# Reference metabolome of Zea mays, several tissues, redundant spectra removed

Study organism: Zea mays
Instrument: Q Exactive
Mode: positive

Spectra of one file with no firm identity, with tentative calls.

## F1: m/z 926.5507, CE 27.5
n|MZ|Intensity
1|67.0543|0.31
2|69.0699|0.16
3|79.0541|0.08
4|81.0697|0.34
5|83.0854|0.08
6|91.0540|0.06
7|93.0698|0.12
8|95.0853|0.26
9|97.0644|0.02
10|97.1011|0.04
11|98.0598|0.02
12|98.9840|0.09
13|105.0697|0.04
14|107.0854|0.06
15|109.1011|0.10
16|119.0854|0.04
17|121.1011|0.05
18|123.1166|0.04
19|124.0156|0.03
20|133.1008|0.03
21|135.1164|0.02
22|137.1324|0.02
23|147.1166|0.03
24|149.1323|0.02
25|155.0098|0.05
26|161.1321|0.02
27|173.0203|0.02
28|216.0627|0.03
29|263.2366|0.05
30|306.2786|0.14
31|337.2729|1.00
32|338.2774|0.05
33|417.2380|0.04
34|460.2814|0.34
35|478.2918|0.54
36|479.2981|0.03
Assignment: By mass alone: 109.1011 C8H13+, 107.0854 C8H11+, 95.0853 C7H11+, 93.0698 C7H9+, 91.0540 C7H7+, 83.0854 C6H11+, 81.0697 C6H9+, 79.0541 C6H7+, 69.0699 C5H9+, 67.0543 C5H7+. Formula: undetermined. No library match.

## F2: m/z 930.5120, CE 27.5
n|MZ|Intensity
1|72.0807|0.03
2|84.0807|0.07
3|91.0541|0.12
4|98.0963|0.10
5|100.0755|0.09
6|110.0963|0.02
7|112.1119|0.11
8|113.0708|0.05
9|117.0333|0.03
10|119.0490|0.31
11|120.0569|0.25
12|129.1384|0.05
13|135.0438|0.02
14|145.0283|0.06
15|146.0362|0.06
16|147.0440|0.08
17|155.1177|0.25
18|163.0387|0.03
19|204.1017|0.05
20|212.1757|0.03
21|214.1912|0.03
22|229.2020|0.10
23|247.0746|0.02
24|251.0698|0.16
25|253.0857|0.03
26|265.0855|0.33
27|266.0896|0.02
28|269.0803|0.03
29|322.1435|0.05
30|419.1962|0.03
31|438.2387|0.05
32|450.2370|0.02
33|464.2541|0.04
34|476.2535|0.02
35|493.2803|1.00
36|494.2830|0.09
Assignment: By mass alone: 155.1177 C8H15N2O+, 112.1119 C7H14N+, 100.0755 C5H10NO+, 98.0963 C6H12N+, 91.0541 C7H7+, 84.0807 C5H10N+. Formula: undetermined. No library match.

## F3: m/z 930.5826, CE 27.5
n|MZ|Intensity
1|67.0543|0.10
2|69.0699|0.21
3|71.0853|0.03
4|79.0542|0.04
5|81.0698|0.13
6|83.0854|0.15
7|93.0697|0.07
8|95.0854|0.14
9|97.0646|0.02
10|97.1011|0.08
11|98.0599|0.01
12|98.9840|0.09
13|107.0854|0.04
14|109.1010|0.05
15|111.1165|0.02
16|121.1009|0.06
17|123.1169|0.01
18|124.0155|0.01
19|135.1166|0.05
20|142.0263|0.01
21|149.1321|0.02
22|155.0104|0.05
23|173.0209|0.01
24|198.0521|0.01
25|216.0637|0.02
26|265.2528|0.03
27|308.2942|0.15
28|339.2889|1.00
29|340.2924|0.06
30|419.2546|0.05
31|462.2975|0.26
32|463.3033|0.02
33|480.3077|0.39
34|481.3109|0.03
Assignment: By mass alone: 135.1166 C10H15+, 121.1009 C9H13+, 109.1010 C8H13+, 97.1011 C7H13+, 95.0854 C7H11+, 93.0697 C7H9+, 83.0854 C6H11+, 81.0698 C6H9+, 69.0699 C5H9+, 67.0543 C5H7+. Formula: undetermined. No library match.

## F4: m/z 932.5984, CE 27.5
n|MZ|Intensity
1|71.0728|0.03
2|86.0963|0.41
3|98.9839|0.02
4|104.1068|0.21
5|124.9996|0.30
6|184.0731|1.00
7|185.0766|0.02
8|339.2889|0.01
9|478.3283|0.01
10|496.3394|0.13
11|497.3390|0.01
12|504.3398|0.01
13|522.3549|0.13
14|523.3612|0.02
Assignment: By mass alone: 104.1068 C5H14NO+, 86.0963 C5H12N+. Commonly read as 104.1068 (choline), though other structures fit. Formula: undetermined. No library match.

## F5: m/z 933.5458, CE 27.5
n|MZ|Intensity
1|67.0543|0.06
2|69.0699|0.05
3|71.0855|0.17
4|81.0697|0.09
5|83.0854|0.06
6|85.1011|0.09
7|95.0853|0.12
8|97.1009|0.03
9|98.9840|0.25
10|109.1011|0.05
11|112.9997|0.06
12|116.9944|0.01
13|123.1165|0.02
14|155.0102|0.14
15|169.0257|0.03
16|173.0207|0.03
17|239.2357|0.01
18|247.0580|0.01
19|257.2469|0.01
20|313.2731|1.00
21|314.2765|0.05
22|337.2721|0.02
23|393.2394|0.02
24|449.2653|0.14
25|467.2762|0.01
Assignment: By mass alone: 109.1011 C8H13+, 95.0853 C7H11+, 85.1011 C6H13+, 83.0854 C6H11+, 81.0697 C6H9+, 71.0855 C5H11+, 67.0543 C5H7+. Formula: undetermined. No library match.

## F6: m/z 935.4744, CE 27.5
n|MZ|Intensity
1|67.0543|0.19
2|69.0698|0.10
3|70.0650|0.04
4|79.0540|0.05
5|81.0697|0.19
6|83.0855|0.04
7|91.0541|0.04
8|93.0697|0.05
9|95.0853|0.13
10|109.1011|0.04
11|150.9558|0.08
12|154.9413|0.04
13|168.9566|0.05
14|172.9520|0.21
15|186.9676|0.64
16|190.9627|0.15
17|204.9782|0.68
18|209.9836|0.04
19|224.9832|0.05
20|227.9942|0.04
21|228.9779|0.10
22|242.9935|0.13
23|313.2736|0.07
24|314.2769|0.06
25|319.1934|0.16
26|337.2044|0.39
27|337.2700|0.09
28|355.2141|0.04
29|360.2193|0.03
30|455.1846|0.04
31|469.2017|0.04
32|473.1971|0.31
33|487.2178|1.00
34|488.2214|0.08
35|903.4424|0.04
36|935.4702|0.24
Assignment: By mass alone: 95.0853 C7H11+, 81.0697 C6H9+, 79.0540 C6H7+, 69.0698 C5H9+, 67.0543 C5H7+. Formula: undetermined. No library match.

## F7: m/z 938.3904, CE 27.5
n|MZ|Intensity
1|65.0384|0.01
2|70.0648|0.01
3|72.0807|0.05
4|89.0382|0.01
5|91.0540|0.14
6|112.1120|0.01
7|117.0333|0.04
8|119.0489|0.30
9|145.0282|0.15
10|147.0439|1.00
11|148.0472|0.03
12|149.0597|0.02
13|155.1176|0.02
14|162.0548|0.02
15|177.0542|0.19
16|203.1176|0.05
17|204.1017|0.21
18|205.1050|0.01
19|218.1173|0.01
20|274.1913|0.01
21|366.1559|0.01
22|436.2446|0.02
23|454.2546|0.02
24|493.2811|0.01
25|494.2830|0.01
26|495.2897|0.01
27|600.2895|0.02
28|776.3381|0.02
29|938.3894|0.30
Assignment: Ion formula probably C47H60N3O17+. Estimated probability 0.50.
Peak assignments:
72.0807 = C4H10N+
91.0540 = C7H7+
117.0333 = C8H5O+
119.0489 = C8H7O+
145.0282 = C9H5O2+
147.0439 = C9H7O2+
177.0542 = C10H9O3+
203.1176 = C12H15N2O+
204.1017 = C12H14NO2+
938.3894 = C47H60N3O17+ precursor

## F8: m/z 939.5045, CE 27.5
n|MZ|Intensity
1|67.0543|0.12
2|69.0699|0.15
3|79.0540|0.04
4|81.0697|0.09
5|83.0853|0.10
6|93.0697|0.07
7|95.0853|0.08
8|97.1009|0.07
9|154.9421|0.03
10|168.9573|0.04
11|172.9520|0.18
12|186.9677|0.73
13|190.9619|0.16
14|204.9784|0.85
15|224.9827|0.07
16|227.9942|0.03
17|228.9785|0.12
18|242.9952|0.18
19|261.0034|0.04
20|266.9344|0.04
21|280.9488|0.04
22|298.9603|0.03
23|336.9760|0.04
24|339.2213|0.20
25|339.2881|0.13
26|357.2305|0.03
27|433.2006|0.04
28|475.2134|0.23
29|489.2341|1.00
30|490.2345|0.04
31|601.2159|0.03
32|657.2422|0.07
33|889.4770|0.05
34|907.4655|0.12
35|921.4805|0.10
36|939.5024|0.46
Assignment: By mass alone: 97.1009 C7H13+, 95.0853 C7H11+, 93.0697 C7H9+, 83.0853 C6H11+, 81.0697 C6H9+, 69.0699 C5H9+, 67.0543 C5H7+. Formula: undetermined. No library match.

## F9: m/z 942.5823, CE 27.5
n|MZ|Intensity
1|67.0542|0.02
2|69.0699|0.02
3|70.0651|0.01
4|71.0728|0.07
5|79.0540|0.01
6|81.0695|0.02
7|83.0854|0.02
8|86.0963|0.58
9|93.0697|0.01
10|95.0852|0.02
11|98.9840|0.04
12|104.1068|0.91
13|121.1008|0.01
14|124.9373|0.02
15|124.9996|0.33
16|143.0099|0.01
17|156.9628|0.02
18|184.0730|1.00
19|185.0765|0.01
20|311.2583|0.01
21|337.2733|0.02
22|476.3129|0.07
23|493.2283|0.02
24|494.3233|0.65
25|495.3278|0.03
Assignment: By mass alone: 104.1068 C5H14NO+, 86.0963 C5H12N+. Commonly read as 104.1068 (choline), though other structures fit. Formula: undetermined. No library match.

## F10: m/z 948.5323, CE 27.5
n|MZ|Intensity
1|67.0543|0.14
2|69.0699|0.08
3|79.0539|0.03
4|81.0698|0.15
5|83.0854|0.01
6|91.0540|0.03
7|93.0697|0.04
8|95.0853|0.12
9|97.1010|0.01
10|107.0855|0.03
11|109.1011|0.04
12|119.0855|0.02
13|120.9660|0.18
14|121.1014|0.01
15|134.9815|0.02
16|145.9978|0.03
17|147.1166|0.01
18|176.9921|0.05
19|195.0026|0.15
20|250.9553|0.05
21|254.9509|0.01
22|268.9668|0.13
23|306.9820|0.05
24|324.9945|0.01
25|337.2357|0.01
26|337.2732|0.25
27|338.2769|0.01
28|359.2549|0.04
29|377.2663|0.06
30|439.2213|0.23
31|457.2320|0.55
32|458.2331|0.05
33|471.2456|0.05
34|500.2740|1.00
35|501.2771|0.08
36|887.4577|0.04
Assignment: By mass alone: 95.0853 C7H11+, 81.0698 C6H9+, 69.0699 C5H9+, 67.0543 C5H7+. Formula: undetermined. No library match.

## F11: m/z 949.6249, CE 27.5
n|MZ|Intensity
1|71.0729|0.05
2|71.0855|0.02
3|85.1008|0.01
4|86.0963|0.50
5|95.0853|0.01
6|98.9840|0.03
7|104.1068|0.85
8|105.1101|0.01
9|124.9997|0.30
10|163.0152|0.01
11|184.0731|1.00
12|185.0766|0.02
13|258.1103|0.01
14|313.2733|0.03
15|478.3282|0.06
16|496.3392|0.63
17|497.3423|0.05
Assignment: By mass alone: 104.1068 C5H14NO+, 86.0963 C5H12N+. Commonly read as 104.1068 (choline), though other structures fit. Formula: undetermined. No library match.

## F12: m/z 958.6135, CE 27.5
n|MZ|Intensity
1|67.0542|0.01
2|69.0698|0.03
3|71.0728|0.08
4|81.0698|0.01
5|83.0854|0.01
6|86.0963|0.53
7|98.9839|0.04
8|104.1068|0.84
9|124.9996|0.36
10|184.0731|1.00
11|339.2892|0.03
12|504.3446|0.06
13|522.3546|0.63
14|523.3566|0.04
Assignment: By mass alone: 104.1068 C5H14NO+, 86.0963 C5H12N+. Commonly read as 104.1068 (choline), though other structures fit. Formula: undetermined. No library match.

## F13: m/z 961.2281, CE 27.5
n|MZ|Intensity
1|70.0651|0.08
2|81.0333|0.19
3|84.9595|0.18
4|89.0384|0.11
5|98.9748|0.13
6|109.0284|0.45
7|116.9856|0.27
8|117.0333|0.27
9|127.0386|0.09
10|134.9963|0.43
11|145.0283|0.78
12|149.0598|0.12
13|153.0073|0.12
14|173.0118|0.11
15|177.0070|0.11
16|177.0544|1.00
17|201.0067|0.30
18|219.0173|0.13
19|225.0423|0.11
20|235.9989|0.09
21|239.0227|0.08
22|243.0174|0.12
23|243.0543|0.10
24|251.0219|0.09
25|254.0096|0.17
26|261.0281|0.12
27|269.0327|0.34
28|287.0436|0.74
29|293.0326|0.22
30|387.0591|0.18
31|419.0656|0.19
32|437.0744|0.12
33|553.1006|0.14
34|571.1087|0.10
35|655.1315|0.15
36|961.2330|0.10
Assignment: Ion formula probably C40H49O25S+. Estimated probability 0.74.
Peak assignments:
81.0333 = C5H5O+
89.0384 = C7H5+
98.9748 = H3O4S+
109.0284 = C6H5O2+
117.0333 = C8H5O+
127.0386 = C6H7O3+
145.0283 = C9H5O2+
149.0598 = C9H9O2+
173.0118 = C3H9O6S+
177.0544 = C10H9O3+
201.0067 = C4H9O7S+
219.0173 = C4H11O8S+
225.0423 = C7H13O6S+
243.0174 = C6H11O8S+
251.0219 = C8H11O7S+
269.0327 = C8H13O8S+
287.0436 = C8H15O9S+
293.0326 = C10H13O8S+
387.0591 = C12H19O12S+
419.0656 = C12H19O16+
437.0744 = C16H21O12S+
553.1006 = C24H25O13S+
655.1315 = C28H31O16S+
961.2330 = C40H49O25S+ precursor

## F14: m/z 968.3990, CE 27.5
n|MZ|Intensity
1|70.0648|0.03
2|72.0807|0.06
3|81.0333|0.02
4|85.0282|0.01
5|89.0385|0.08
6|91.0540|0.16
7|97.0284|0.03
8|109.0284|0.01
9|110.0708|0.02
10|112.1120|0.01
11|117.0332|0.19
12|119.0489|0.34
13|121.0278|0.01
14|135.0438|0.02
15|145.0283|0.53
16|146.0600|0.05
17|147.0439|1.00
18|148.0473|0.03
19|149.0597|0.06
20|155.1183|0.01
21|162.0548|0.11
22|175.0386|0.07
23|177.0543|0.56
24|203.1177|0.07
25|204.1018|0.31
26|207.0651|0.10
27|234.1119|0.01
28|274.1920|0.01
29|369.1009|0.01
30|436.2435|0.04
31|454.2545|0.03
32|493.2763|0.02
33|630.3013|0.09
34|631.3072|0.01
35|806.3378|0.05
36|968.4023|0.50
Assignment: Ion formula probably C48H62N3O18+. Estimated probability 0.56.
Peak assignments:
72.0807 = C4H10N+
89.0385 = C7H5+
91.0540 = C7H7+
117.0332 = C8H5O+
119.0489 = C8H7O+
145.0283 = C9H5O2+
146.0600 = C9H8NO+
147.0439 = C9H7O2+
149.0597 = C9H9O2+
162.0548 = C9H8NO2+
175.0386 = C10H7O3+
177.0543 = C10H9O3+
203.1177 = C12H15N2O+
204.1018 = C12H14NO2+
207.0651 = C11H11O4+
630.3013 = C32H44N3O10+
806.3378 = C43H52NO14+
968.4023 = C48H62N3O18+ precursor

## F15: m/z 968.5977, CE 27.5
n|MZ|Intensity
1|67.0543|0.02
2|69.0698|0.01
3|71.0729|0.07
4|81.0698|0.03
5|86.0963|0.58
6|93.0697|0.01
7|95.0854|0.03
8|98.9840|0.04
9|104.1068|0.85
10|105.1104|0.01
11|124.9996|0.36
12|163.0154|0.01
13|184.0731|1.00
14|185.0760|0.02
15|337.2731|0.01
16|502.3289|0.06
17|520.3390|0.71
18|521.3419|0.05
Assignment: By mass alone: 104.1068 C5H14NO+, 86.0963 C5H12N+. Commonly read as 104.1068 (choline), though other structures fit. Formula: undetermined. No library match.
